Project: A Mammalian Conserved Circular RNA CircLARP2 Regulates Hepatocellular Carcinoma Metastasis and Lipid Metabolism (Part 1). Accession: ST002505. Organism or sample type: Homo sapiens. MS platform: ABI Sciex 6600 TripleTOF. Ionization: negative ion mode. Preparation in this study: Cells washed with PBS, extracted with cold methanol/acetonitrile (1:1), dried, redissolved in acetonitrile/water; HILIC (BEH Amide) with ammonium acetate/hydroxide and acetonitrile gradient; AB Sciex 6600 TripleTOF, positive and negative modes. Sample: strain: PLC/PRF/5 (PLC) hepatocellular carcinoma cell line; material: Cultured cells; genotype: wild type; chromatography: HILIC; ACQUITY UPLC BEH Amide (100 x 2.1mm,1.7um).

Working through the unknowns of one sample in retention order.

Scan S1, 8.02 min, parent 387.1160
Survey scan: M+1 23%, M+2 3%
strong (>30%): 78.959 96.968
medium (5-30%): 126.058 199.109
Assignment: Ion C12H24N2O10P-, likely [M-H]- of C12H25N2O10P; structure open. Much of the strong signal is not assigned to this ion.

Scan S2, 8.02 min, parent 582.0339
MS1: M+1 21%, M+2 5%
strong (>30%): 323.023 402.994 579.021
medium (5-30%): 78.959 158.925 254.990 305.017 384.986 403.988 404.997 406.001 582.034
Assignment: No confident match or formula.

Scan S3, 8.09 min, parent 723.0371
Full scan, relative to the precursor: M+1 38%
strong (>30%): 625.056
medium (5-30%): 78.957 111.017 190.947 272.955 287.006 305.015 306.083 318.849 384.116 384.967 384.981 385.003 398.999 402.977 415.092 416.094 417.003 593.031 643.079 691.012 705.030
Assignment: Precursor loses H2O to 705.030, CH4O to 691.012.

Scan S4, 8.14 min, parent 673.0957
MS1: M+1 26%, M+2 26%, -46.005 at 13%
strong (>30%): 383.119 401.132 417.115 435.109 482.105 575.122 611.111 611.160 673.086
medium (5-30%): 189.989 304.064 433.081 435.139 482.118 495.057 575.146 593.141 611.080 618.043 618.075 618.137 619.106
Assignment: Precursor loses SO3 to 593.141, H3PO4 to 575.122.

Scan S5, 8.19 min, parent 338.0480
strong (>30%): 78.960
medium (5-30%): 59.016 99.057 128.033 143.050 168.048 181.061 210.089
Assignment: Tentative formulas, best first: C13H13ClN5O2S- (score 0.16, explains 79%). Fragments with one fitting formula: 99.057 C4H7N2O-.

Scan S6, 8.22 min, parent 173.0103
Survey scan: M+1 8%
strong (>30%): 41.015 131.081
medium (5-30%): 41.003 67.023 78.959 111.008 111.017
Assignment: Composition C6H5O6-; not identified further. This scan alone may not settle the call. Much of the strong signal is not assigned to this ion.

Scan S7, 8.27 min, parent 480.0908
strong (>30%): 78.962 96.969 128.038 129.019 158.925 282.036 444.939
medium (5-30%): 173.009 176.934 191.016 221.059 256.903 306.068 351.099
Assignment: Reads as inorganic or metal-containing ion.

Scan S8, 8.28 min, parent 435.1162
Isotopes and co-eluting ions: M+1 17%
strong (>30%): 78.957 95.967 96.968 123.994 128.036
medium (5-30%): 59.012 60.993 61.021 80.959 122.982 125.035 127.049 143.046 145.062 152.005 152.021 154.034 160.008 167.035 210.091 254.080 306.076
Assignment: Tentative formulas, best first: C19H23N4O4S2- (score 0.30, explains 82%). Precursor loses C5H7NO3 to 306.076.

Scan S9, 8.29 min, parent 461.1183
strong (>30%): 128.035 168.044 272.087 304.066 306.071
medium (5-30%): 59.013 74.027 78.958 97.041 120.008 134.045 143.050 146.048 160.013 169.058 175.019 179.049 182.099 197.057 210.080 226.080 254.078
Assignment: Fragments with one fitting formula: 97.041 C4H5N2O-, 59.013 C2H3O2-.

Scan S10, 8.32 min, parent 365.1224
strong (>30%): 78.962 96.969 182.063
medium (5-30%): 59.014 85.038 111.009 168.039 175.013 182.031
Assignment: Fragments with one fitting formula: 111.009 C5H3O3-, 59.014 C2H3O2-.

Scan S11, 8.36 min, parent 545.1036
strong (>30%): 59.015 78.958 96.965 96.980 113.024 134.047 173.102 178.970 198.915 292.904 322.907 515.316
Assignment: Reads as inorganic or metal-containing ion.

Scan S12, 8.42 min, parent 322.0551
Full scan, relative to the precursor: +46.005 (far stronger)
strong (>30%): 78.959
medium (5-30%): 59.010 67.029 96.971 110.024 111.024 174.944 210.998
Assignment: Tentative composition C10H16N3O5S2-. This ion alone may not settle the call. Much of the strong signal is not assigned to this ion.

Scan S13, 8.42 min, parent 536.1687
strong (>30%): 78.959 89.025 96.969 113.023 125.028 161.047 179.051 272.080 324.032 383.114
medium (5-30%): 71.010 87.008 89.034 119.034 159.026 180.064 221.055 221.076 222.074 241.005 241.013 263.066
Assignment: Fragments with one fitting formula: 89.025 C3H5O3-, 87.008 C3H3O3-. Commonly read as 89.025 (lactate), though other structures fit.

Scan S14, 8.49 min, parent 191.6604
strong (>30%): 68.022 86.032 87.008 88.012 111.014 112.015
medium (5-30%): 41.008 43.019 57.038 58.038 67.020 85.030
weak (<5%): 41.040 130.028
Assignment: Not annotated.

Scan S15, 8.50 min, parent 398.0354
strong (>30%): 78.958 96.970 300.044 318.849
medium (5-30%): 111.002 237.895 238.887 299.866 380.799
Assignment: Reads as inorganic or metal-containing ion.

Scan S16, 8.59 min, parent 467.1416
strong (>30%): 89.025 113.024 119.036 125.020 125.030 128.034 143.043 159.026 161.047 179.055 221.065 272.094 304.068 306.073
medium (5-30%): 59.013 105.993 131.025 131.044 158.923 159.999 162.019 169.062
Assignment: Fragments with one fitting formula: 113.024 C5H5O3-, 89.025 C3H5O3-, 59.013 C2H3O2-. Commonly read as 113.024 (hexuronic acid or hexose fragment), 89.025 (lactate), though other structures fit. The spectrum may be mixed.

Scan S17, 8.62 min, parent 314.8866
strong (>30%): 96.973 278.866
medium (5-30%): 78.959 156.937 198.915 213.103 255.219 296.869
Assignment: Reads as inorganic or metal-containing ion.

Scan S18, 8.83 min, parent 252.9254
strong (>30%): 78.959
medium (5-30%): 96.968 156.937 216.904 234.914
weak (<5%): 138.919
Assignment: Reads as inorganic or metal-containing ion.

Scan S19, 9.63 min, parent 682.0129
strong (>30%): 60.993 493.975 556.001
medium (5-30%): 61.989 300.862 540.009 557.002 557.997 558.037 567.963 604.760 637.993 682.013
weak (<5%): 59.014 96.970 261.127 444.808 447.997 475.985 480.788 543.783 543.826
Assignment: Tentative formulas, best first: C18H21NO25P- (score 0.11, explains 89%).

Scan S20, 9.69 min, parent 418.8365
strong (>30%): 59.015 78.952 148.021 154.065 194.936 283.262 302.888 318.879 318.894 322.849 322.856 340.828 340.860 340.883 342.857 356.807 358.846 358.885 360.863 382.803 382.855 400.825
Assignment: Reads as inorganic or metal-containing ion.

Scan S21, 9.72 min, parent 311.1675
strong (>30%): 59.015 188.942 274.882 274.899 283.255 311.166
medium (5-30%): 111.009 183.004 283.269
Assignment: Fragments with one fitting formula: 111.009 C5H3O3-, 59.015 C2H3O2-. The spectrum may be mixed.

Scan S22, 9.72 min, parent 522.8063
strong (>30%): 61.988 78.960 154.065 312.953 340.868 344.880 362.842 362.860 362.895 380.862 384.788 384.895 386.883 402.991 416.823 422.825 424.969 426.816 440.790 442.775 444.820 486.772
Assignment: Reads as inorganic or metal-containing ion.
